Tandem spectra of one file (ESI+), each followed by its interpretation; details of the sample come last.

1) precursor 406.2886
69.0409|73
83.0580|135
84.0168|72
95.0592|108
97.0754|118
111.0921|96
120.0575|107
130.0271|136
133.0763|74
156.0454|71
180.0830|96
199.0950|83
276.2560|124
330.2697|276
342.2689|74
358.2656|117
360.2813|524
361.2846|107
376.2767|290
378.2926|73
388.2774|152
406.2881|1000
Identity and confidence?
Precursor loses H2O to 388.2774, CO to 378.2926, CH2O to 376.2767, CH2O2 to 360.2813. By mass alone: 133.0763 C8H9N2+, 111.0921 C6H11N2+, 97.0754 C5H9N2+. Formula: undetermined. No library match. RT = 6.1 min

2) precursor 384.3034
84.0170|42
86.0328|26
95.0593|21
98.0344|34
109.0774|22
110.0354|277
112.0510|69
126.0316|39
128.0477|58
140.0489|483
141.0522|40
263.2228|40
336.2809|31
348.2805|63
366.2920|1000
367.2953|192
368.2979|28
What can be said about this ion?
Precursor loses H2O to 366.2920. Formula candidates: C22H43NO2P+ (55% of fragment height); C24H38N3O+ (48% of fragment height). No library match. RT = 6.1 min

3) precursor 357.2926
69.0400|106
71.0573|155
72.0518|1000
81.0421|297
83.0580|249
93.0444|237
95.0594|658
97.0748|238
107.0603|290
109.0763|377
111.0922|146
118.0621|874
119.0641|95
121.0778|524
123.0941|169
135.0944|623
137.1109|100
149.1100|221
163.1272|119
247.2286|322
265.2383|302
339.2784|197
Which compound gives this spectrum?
By mass alone: 111.0922 C6H11N2+, 109.0763 C6H9N2+, 107.0603 C6H7N2+, 93.0444 C5H5N2+. Formula: undetermined. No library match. RT = 6.1 min

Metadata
Species named by the depositors: Several mushrooms species
Acquired on: impact HD
Sample metadata: extract: methanol; material: mushroom fruiting body tissue; setting: wild collected, mushroom festival, rural
Title: Mount Pisgah Mushrooms 2019 Samples
